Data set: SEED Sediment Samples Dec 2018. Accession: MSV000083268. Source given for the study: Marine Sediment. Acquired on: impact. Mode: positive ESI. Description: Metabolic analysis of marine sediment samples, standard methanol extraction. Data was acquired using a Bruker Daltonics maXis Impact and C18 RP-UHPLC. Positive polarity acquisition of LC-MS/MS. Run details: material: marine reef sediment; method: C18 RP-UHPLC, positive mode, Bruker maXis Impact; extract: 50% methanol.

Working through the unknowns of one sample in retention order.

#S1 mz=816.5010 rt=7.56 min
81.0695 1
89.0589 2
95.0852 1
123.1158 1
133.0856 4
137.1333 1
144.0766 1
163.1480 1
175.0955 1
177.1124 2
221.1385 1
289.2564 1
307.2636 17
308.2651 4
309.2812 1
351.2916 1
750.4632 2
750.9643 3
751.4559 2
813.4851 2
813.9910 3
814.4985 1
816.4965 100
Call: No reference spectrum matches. No formula scored well. Small ions: 95.0852 C7H11+, 89.0589 C4H9O2+, 81.0695 C6H9+.

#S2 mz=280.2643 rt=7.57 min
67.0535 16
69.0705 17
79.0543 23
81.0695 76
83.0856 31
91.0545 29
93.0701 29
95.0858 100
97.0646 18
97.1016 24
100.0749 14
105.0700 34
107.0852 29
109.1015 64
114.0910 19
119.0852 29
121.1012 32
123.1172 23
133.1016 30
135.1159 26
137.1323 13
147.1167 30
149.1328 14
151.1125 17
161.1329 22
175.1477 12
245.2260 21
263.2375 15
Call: A weak lead: FA 18:2 amide, C18H33NO, [M+H]+.
Assigned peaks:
245.2260 C18H29+ (loss of H2O + NH3)
149.1328 C11H17+
147.1167 C11H15+
137.1323 C10H17+
135.1159 C10H15+
123.1172 C9H15+
121.1012 C9H13+
119.0852 C9H11+
114.0910 C6H12NO+
109.1015 C8H13+
107.0852 C8H11+
105.0700 C8H9+
100.0749 C5H10NO+
97.1016 C7H13+
97.0646 C6H9O+
95.0858 C7H11+
93.0701 C7H9+
91.0545 C7H7+
83.0856 C6H11+
81.0695 C6H9+
79.0543 C6H7+
69.0705 C5H9+
67.0535 C5H7+

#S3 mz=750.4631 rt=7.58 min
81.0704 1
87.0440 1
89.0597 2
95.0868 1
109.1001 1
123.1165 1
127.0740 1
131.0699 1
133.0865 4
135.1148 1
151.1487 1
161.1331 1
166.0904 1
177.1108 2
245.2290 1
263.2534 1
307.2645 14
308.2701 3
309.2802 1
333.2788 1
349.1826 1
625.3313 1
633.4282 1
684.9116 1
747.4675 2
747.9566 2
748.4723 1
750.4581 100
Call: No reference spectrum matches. No formula scored well. Small ions: 131.0699 C6H11O3+, 89.0597 C4H9O2+, 87.0440 C4H7O2+.

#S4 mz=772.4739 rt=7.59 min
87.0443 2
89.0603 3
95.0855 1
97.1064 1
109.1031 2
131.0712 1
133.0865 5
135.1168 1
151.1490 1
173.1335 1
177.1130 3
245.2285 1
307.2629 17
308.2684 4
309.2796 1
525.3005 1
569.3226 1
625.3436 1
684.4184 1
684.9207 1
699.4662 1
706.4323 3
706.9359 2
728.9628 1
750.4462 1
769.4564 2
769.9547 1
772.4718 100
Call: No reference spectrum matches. No formula scored well. Small ions: 95.0855 C7H11+, 87.0443 C4H7O2+.

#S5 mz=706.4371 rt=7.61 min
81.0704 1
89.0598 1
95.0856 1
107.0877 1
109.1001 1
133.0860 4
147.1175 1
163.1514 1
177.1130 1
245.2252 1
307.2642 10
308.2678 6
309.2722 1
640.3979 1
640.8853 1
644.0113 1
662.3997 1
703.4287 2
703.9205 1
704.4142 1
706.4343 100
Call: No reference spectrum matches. No formula scored well. Small ions: 95.0856 C7H11+, 89.0598 C4H9O2+.

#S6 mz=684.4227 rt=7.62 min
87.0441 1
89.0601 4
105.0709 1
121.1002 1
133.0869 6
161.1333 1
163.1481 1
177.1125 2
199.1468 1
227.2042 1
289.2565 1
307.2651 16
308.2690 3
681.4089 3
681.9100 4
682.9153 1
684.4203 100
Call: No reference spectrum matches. No formula scored well. Small ions: 163.1481 C12H19+, 121.1002 C9H13+, 87.0441 C4H7O2+.

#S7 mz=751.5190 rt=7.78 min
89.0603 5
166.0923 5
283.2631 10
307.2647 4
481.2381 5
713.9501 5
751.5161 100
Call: Tentative composition C37H76NaO13+. This ion alone may not settle the call.

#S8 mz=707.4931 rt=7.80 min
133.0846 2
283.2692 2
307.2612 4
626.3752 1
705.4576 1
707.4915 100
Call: Ion C35H72NaO12+, likely [M+Na]+ of C35H72O12; structure open. Likely class: Organooxygen compounds. This ion alone may not settle the call.
Assigned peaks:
707.4915 precursor
307.2612 C20H35O2+

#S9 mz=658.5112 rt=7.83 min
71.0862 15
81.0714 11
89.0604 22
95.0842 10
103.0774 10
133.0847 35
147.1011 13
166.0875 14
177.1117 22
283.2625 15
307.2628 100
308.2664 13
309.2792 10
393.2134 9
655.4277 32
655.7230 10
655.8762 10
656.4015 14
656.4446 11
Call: Tentative composition C33H72NO11+.
Assigned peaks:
307.2628 C20H35O2+
283.2625 C18H35O2+
177.1117 C8H17O4+
147.1011 C7H15O3+
89.0604 C4H9O2+
71.0862 C5H11+
Structure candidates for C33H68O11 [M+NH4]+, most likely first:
0.13 C13-Alcohol-10-ethoxylate, CCCCCCCCCCCCCOCCOCCOCCOCCOCCOCCOCCOCCOCCOCCO
0.87 none of these

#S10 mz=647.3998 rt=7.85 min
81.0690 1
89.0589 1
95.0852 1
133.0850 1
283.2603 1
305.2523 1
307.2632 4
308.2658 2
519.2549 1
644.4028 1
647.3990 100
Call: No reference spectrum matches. No formula scored well. Small ions: 95.0852 C7H11+, 89.0589 C4H9O2+, 81.0690 C6H9+.

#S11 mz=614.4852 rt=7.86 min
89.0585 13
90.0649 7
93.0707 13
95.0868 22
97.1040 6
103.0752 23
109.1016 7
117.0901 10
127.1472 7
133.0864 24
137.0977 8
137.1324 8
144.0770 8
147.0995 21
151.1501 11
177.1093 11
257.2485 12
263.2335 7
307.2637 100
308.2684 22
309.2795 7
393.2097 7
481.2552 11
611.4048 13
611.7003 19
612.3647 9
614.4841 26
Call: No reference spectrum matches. No formula scored well. Small ions: 137.1324 C10H17+, 127.1472 C9H19+, 103.0752 C5H11O2+.

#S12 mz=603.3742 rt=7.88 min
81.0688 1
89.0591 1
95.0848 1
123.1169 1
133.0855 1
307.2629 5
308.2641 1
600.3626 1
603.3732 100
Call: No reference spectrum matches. No formula scored well. Small ions: 123.1169 C9H15+, 95.0848 C7H11+, 89.0591 C4H9O2+.

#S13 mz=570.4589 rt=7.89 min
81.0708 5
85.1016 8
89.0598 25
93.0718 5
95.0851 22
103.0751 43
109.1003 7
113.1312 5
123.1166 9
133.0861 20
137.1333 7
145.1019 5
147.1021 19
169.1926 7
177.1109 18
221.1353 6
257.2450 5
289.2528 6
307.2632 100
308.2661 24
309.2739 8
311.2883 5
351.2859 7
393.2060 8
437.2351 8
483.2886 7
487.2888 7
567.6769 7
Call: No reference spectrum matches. No formula scored well. Small ions: 123.1166 C9H15+, 109.1003 C8H13+, 103.0751 C5H11O2+, 95.0851 C7H11+, 89.0598 C4H9O2+.

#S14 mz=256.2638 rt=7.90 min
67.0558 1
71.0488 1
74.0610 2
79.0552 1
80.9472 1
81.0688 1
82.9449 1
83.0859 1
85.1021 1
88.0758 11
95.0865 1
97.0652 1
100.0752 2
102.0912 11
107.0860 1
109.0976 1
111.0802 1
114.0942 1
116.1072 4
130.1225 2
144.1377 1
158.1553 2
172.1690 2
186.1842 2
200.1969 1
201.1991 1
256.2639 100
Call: Ion C16H34NO+, likely [M+H]+ of C16H33NO; structure open. Likely class: Fatty Acyls.
Assigned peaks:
256.2639 precursor
186.1842 C11H24NO+ (loss of C5H10)
172.1690 C10H22NO+ (loss of C6H12)
144.1377 C8H18NO+
130.1225 C7H16NO+
116.1072 C6H14NO+
111.0802 C7H11O+
107.0860 C8H11+
102.0912 C5H12NO+
100.0752 C5H10NO+
97.0652 C6H9O+
88.0758 C4H10NO+
83.0859 C6H11+
81.0688 C6H9+
71.0488 C4H7O+
Structure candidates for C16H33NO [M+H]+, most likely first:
0.10 Palmitamide, CCCCCCCCCCCCCCCC(N)=O
0.05 N,N-dimethyltetradecanamide, CCCCCCCCCCCCCC(=O)N(C)C
0.04 N-methylpentadecanamide, CCCCCCCCCCCCCCC(=O)NC
0.81 none of these

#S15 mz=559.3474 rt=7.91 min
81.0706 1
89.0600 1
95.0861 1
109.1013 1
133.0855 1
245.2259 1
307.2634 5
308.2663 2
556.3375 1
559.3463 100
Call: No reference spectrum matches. No formula scored well. Small ions: 109.1013 C8H13+, 89.0600 C4H9O2+.

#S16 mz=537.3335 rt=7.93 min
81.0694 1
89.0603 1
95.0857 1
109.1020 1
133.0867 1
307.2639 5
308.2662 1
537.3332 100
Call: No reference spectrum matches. No formula scored well. Small ions: 95.0857 C7H11+, 81.0694 C6H9+.

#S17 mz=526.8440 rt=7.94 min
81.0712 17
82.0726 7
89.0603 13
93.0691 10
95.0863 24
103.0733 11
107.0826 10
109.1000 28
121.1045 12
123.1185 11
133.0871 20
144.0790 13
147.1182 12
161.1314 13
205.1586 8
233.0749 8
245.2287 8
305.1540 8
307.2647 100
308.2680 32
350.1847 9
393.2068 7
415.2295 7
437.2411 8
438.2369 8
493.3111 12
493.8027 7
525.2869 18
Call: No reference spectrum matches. No formula scored well. Small ions: 161.1314 C12H17+, 93.0691 C7H9+.

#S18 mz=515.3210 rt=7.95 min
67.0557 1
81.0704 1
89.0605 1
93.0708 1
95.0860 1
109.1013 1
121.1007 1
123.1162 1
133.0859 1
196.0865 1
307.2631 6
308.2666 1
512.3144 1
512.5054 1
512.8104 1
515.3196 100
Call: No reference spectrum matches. No formula scored well. Small ions: 123.1162 C9H15+, 121.1007 C9H13+, 109.1013 C8H13+.

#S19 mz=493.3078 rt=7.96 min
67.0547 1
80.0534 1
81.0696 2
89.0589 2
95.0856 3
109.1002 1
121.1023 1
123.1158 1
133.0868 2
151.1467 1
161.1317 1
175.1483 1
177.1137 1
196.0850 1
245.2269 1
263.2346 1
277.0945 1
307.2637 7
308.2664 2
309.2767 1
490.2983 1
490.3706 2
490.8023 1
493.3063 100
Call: Tentative composition C30H41N2O4+. This scan alone may not settle the call.
